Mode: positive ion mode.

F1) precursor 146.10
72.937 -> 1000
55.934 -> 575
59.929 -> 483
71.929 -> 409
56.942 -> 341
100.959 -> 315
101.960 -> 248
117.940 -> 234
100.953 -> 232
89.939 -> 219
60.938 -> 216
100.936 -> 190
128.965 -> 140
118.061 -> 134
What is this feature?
Likely inorganic or metal-containing ion. Estimated probability 0.80. Retention time: 7.6 min.

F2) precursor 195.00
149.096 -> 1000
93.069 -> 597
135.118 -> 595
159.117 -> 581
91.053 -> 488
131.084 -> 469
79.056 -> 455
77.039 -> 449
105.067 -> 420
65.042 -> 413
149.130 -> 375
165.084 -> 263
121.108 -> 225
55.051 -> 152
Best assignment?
No confident formula. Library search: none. Retention time: 7.6 min.

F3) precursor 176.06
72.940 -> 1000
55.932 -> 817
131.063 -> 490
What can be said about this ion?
Likely inorganic or metal-containing ion. This scan alone may not settle the call. Estimated probability 0.78. Retention time: 7.6 min.

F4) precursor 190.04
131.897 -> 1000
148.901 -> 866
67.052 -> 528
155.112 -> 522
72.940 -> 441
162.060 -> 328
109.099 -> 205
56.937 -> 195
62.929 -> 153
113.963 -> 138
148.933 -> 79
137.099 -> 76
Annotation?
Likely inorganic or metal-containing ion. This scan alone may not settle the call. Estimated probability 0.78. Retention time: 7.6 min.

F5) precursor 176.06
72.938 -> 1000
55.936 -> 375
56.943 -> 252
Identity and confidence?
Likely inorganic or metal-containing ion. This scan alone may not settle the call. Estimated probability 0.78. Retention time: 7.7 min.

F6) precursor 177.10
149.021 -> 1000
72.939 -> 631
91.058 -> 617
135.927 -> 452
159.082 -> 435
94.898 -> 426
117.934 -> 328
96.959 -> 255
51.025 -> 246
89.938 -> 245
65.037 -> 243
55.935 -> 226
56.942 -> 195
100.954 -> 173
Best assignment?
Likely inorganic or metal-containing ion. This scan alone may not settle the call. Estimated probability 0.78. Retention time: 7.8 min.

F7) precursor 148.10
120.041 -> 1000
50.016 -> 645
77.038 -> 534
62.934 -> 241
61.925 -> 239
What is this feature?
Likely inorganic or metal-containing ion. This scan alone may not settle the call. Estimated probability 0.78. Retention time: 7.8 min.

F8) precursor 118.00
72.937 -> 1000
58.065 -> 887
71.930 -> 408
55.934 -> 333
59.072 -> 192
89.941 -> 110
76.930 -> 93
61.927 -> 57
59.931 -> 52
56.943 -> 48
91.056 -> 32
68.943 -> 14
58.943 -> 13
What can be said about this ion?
Likely inorganic or metal-containing ion. Estimated probability 0.80. Retention time: 7.8 min.

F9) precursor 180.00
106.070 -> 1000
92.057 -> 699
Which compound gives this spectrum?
Likely inorganic or metal-containing ion. This scan alone may not settle the call. Estimated probability 0.78. Retention time: 7.8 min.

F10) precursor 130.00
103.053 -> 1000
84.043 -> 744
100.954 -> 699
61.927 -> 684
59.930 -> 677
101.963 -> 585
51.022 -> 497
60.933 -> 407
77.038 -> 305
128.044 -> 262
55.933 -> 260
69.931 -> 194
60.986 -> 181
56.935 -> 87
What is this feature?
Likely inorganic or metal-containing ion. This scan alone may not settle the call. Estimated probability 0.78. Retention time: 7.8 min.

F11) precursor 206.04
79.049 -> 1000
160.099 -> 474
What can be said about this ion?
Likely inorganic or metal-containing ion. This scan alone may not settle the call. Estimated probability 0.78. Retention time: 7.9 min.

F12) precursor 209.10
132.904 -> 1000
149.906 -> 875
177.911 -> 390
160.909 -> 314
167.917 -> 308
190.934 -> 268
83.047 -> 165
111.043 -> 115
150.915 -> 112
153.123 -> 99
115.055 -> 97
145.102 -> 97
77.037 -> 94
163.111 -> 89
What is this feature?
Likely inorganic or metal-containing ion. Estimated probability 0.80. Retention time: 7.9 min.

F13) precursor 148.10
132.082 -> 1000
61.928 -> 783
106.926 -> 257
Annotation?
Likely inorganic or metal-containing ion. This scan alone may not settle the call. Estimated probability 0.78. Retention time: 8.0 min.

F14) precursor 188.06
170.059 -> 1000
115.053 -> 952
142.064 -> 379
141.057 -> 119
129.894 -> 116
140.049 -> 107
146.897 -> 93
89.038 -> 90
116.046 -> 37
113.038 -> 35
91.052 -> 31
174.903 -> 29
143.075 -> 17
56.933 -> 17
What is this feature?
Likely inorganic or metal-containing ion. This scan alone may not settle the call. Estimated probability 0.78. Retention time: 8.0 min.

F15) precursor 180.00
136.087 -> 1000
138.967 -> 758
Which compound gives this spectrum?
Likely inorganic or metal-containing ion. This scan alone may not settle the call. Estimated probability 0.78. Retention time: 8.0 min.

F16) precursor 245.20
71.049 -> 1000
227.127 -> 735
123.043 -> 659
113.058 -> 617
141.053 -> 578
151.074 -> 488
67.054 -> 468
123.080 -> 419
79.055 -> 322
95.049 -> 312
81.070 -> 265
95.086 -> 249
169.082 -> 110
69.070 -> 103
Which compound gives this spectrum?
Likely inorganic or metal-containing ion. This scan alone may not settle the call. Estimated probability 0.78. Retention time: 8.1 min.

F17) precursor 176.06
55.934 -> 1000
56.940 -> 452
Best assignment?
Likely inorganic or metal-containing ion. This scan alone may not settle the call. Estimated probability 0.78. Retention time: 8.1 min.

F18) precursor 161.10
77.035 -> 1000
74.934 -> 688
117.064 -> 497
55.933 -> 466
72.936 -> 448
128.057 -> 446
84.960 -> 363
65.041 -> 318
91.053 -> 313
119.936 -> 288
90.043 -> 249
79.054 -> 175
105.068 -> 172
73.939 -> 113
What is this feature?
Likely inorganic or metal-containing ion. This scan alone may not settle the call. Estimated probability 0.78. Retention time: 8.1 min.

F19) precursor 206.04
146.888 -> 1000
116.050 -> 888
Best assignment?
Likely inorganic or metal-containing ion. This scan alone may not settle the call. Estimated probability 0.78. Retention time: 8.1 min.

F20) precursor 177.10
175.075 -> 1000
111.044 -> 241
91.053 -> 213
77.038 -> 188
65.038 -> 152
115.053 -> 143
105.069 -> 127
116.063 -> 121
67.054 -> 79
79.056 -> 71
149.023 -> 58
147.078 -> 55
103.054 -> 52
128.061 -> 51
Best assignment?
Likely inorganic or metal-containing ion. This scan alone may not settle the call. Estimated probability 0.78. Retention time: 8.1 min.

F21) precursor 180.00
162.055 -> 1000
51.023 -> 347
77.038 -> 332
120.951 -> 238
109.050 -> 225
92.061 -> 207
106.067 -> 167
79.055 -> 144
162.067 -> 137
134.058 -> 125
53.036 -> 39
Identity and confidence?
Likely inorganic or metal-containing ion. This scan alone may not settle the call. Estimated probability 0.78. Retention time: 8.2 min.

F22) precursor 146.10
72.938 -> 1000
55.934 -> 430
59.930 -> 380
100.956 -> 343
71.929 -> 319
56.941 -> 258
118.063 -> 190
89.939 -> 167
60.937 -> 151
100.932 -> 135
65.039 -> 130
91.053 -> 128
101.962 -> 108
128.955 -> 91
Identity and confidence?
Likely inorganic or metal-containing ion. Estimated probability 0.80. Retention time: 8.2 min.

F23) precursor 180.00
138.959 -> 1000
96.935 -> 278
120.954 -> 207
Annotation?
Likely inorganic or metal-containing ion. This scan alone may not settle the call. Estimated probability 0.78. Retention time: 8.3 min.

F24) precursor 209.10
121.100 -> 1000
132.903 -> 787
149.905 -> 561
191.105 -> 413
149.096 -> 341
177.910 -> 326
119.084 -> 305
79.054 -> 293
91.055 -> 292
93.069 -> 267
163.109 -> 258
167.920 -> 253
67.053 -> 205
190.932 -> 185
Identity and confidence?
Likely inorganic or metal-containing ion. This scan alone may not settle the call. Estimated probability 0.78. Retention time: 8.3 min.

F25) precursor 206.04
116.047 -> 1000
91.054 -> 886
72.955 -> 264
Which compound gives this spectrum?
Likely inorganic or metal-containing ion. This scan alone may not settle the call. Estimated probability 0.78. Retention time: 8.3 min.

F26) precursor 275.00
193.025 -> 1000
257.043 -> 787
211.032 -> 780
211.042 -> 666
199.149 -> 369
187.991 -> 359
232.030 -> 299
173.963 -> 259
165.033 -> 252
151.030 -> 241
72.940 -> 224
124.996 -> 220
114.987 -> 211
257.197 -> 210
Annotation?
Likely inorganic or metal-containing ion. This scan alone may not settle the call. Estimated probability 0.78. The spectrum may be mixed. Retention time: 8.3 min.

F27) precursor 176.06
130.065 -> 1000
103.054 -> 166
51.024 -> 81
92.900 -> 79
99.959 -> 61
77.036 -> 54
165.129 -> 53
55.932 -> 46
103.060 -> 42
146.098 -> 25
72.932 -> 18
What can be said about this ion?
Likely inorganic or metal-containing ion. This scan alone may not settle the call. Estimated probability 0.78. Retention time: 8.4 min.

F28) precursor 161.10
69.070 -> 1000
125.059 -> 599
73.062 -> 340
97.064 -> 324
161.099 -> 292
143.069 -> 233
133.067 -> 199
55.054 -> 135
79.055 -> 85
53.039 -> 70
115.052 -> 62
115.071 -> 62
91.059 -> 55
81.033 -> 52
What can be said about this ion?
Likely inorganic or metal-containing ion. This scan alone may not settle the call. Estimated probability 0.78. Retention time: 8.4 min.

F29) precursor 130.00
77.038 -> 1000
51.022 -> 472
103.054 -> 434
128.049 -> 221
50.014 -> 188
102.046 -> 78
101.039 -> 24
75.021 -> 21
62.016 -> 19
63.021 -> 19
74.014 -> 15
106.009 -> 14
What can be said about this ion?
Likely inorganic or metal-containing ion. This scan alone may not settle the call. Estimated probability 0.78. Retention time: 8.4 min.

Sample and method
Source: Mus musculus
Mass spectrometer: ABI Sciex 5600 TripleTOF
Genotype: wild type
Material: serum
Treatment: none (chow diet)
This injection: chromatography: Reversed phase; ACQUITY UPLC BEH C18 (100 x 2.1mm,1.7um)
Title: Six tryptophan metabolites in mouse serum
Accession: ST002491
